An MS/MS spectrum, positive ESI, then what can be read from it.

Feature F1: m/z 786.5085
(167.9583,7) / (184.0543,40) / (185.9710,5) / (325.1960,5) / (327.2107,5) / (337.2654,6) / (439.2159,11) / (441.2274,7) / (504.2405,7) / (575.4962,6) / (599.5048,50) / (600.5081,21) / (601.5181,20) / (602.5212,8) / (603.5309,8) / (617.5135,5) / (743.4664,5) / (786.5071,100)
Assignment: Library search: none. No confident formula. Observed at 7.0 min.

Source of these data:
Acquired on: impact HD
Study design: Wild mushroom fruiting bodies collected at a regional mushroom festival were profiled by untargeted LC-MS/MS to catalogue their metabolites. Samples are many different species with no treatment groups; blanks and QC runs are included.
Run type: pooled QC
Title: Mount Pisgah Mushrooms 2019 Samples
Tags: Mushrooms, Mount Pisgah
